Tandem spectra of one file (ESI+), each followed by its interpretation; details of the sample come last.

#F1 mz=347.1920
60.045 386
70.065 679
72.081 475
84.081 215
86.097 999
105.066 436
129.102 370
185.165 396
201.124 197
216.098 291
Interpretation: [M+H]+ of C14H26N4O6; a weak lead is Leu-Gln-Ser, CC(C)CC(N)C(=O)NC(CCC(N)=O)C(=O)NC(CO)C(=O)O or something close to it. (p = 0.52). Retention 1.0 min.
Annotated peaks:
- 60.045: C2H6NO+
- 70.065: C4H8N+
- 72.081: C4H10N+
- 84.081: C5H10N+
- 86.097: C5H12N+
- 105.066: C3H9N2O2+
- 129.102: C6H13N2O+
- 185.165: C10H21N2O+ (C4H6N2O5 lost)
- 201.124: C9H17N2O3+ (C5H10N2O3 lost)
- 216.098: C8H14N3O4+ (C6H13NO2 lost)

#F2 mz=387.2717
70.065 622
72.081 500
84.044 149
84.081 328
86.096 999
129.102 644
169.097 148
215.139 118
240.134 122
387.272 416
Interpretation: [M+H]+ of C17H34N6O4; a weak lead is Ile-Arg-Val, CCC(C)C(N)C(=O)NC(CCCN=C(N)N)C(=O)NC(C(=O)O)C(C)C or something close to it. (p = 0.51). Retention 1.0 min.
Annotated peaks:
- 70.065: C4H8N+
- 72.081: C4H10N+
- 84.044: C4H6NO+
- 84.081: C5H10N+
- 86.096: C5H12N+
- 129.102: C6H13N2O+
- 169.097: C8H13N2O2+
- 215.139: C10H19N2O3+ (C7H16N4O lost)
- 240.134: C11H18N3O3+ (C6H17N3O lost)
- 387.272: precursor

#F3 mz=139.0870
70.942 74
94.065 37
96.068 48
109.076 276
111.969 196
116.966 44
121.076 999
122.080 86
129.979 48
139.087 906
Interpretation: Likely formula C7H10N2O ([M+H]+, ion C7H11N2O+). (p = 0.86). Retention 1.0 min.
Annotated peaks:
- 109.076: C6H9N2+ (CH2O lost)
- 121.076: C7H9N2+ (H2O lost)
- 139.087: precursor
Candidates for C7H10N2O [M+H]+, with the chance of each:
- 3-(2-methyl-1H-imidazol-5-yl)prop-2-en-1-ol, Cc1ncc(C=CCO)[nH]1 (0.08)
- 3-(5-methyl-1H-imidazol-4-yl)prop-2-en-1-ol, Cc1[nH]cnc1C=CCO (0.07)
- other (0.85)

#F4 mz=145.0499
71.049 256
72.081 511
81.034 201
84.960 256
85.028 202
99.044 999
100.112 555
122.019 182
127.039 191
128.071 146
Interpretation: The ion is C6H9O4+. Possibly formed in the source. Retention 1.0 min.

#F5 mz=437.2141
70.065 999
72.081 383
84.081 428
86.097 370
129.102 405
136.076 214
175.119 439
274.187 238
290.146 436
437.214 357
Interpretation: [M+H]+ of C19H28N6O6; a weak lead is Asp-Arg-Phe, NC(N)=NCCCC(NC(=O)C(N)CC(=O)O)C(=O)NC(Cc1ccccc1)C(=O)O or something close to it. Class: Polypeptides. (p = 0.58). Retention 1.0 min.
Annotated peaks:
- 70.065: C4H8N+
- 72.081: C4H10N+
- 84.081: C5H10N+
- 86.097: C5H12N+
- 129.102: C6H13N2O+
- 136.076: C8H10NO+
- 175.119: C6H15N4O2+
- 274.187: C11H24N5O3+ (C8H5NO3 lost)
- 290.146: C10H20N5O5+ (C9H9NO lost)
- 437.214: precursor
Candidates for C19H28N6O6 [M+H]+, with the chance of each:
- Asp-Arg-Phe, NC(N)=NCCCC(NC(=O)C(N)CC(=O)O)C(=O)NC(Cc1ccccc1)C(=O)O (0.58)
- other (0.42)

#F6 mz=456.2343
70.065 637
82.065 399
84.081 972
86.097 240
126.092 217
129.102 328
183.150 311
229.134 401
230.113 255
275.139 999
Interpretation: Tentative composition C21H34N3O8+. (p = 0.56). Retention 1.1 min.
Annotated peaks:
- 70.065: C4H8N+
- 82.065: C5H8N+
- 84.081: C5H10N+
- 86.097: C5H12N+
- 126.092: C7H12NO+
- 129.102: C6H13N2O+
- 183.150: C10H19N2O+
- 229.134: C14H17N2O+
- 230.113: C9H16N3O4+
- 275.139: C15H19N2O3+ (C6H15NO5 lost)

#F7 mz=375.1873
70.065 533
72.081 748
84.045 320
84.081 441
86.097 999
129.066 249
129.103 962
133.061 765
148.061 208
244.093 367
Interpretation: [M+H]+ of C15H26N4O7; a weak lead is Leu-Asp-Gln, CC(C)CC(N)C(=O)NC(CC(=O)O)C(=O)NC(CCC(N)=O)C(=O)O or something close to it. (p = 0.52). Retention 1.2 min.
Annotated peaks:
- 70.065: C4H8N+
- 72.081: C4H10N+
- 84.045: C4H6NO+
- 84.081: C5H10N+
- 86.097: C5H12N+
- 129.066: C5H9N2O2+
- 129.103: C6H13N2O+
- 133.061: C4H9N2O3+
- 148.061: C5H10NO4+
- 244.093: C9H14N3O5+ (C6H13NO2 lost)

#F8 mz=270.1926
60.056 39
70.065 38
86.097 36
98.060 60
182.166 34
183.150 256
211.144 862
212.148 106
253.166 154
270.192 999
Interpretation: [M+H]+ of C12H23N5O2; a weak lead is cyclo(L-Leu-Arg), CC(C)CC1NC(=O)C(CCCNC(=N)N)NC1=O or something close to it. (p = 0.51). Retention 1.2 min.
Annotated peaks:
- 70.065: C4H8N+
- 86.097: C5H12N+ (C7H12N4O2 lost)
- 98.060: C5H8NO+ (C7H16N4O lost)
- 183.150: C10H19N2O+ (C2H5N3O lost)
- 211.144: C11H19N2O2+ (CH5N3 lost)
- 253.166: C12H21N4O2+ (NH3 lost)
- 270.192: precursor
Candidates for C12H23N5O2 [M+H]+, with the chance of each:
- cyclo(L-Leu-Arg), CC(C)CC1NC(=O)C(CCCNC(=N)N)NC1=O (0.36)
- CCC(C)C1NC(=O)C(CCCNC(=N)N)NC1=O (in silico) (0.08)
- other (0.56)

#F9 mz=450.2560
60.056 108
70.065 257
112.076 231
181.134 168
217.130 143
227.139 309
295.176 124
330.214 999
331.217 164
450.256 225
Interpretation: Tentative composition C18H36N5O8+. (p = 0.52). Retention 1.2 min.
Annotated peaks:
- 70.065: C4H8N+
- 112.076: C6H10NO+
- 181.134: C10H17N2O+
- 217.130: C8H17N4O3+
- 227.139: C11H19N2O3+
- 330.214: C14H28N5O4+ (C4H8O4 lost)
- 450.256: precursor

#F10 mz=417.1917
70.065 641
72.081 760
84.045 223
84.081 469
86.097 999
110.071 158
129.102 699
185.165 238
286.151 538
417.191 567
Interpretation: Fragments with one fitting formula: 129.102 C6H13N2O+, 110.071 C5H8N3+, 86.097 C5H12N+, 84.081 C5H10N+, 84.045 C4H6NO+, 72.081 C4H10N+, 70.065 C4H8N+. Formula candidates: C16H29N6O5S+ (score 0.33, explains 100%); C24H25N4O3+ (score 0.08, explains 86%). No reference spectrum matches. Retention 1.2 min.

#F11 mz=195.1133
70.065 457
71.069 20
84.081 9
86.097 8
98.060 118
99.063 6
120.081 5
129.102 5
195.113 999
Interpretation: [M+H]+ of C10H14N2O2; a weak lead is O=C1C2CCCN2C(=O)C2CCCN12 or something close to it. (p = 0.68). Retention 1.2 min.
Annotated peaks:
- 70.065: C4H8N+ (C6H7NO2 lost)
- 98.060: C5H8NO+ (C5H7NO lost)
- 195.113: precursor
Candidates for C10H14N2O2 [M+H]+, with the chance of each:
- O=C1C2CCCN2C(=O)C2CCCN12 (0.68)
- other (0.32)

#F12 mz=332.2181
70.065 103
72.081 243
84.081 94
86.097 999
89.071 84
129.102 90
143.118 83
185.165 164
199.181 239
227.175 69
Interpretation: Likely formula C15H29N3O5 ([M+H]+, ion C15H30N3O5+). (p = 0.95). Retention 1.2 min.
Annotated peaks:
- 70.065: C4H8N+
- 72.081: C4H10N+
- 84.081: C5H10N+
- 86.097: C5H12N+
- 89.071: C3H9N2O+
- 129.102: C6H13N2O+
- 143.118: C7H15N2O+ (C8H15NO4 lost)
- 185.165: C10H21N2O+ (C5H9NO4 lost)
- 199.181: C11H23N2O+ (C4H7NO4 lost)
- 227.175: C12H23N2O2+ (C3H7NO3 lost)
Candidates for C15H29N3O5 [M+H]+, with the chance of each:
- Ile-Ile-Ser, CCC(C)C(N)C(=O)NC(C(=O)NC(CO)C(=O)O)C(C)CC (0.09)
- Ile-Leu-Ser, CCC(C)C(N)C(=O)NC(CC(C)C)C(=O)NC(CO)C(=O)O (0.08)
- Leu-Ile-Ser, CCC(C)C(NC(=O)C(N)CC(C)C)C(=O)NC(CO)C(=O)O (0.07)
- Leu-Leu-Ser, CC(C)CC(N)C(=O)NC(CC(C)C)C(=O)NC(CO)C(=O)O (0.05)
- other (0.71)

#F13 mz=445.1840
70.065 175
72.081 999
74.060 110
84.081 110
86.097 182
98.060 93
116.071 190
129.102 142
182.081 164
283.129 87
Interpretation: Fragments with one fitting formula: 129.102 C6H13N2O+, 116.071 C5H10NO2+, 98.060 C5H8NO+, 86.097 C5H12N+, 84.081 C5H10N+, 74.060 C3H8NO+, 72.081 C4H10N+, 70.065 C4H8N+. No formula scored well. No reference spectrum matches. Retention 1.2 min.

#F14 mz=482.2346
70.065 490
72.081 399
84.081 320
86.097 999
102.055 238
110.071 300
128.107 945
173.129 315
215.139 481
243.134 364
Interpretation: Formula candidates: C19H36N3O11+ (score 0.69, explains 100%). If C19H36N3O11+: fragments: 243.134 C11H19N2O4+, 215.139 C10H19N2O3+, 173.129 C8H17N2O2+, 128.107 C7H14NO+, 110.071 C5H8N3+, 102.055 C4H8NO2+, 86.097 C5H12N+, 84.081 C5H10N+, 72.081 C4H10N+, 70.065 C4H8N+. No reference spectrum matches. Retention 1.3 min.

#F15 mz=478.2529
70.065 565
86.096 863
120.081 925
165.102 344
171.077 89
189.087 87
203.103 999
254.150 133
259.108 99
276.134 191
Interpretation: Likely formula C19H35N5O9 ([M+H]+, ion C19H36N5O9+). This scan alone may not settle the call. (p = 0.74). Retention 1.3 min.
Annotated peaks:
- 70.065: C4H8N+
- 86.096: C5H12N+
- 120.081: C8H10N+
- 165.102: C9H13N2O+
- 171.077: C7H11N2O3+
- 189.087: C7H13N2O4+
- 203.103: C8H15N2O4+
- 254.150: C12H20N3O3+
- 259.108: C14H15N2O3+

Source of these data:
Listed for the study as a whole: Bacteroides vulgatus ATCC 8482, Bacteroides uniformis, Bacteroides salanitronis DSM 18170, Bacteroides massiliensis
Acquired on: Q Exactive
Preparation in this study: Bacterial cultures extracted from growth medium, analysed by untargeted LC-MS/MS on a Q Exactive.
Sample metadata: strain: G000010185 | Finegoldia magna AO29
Dataset: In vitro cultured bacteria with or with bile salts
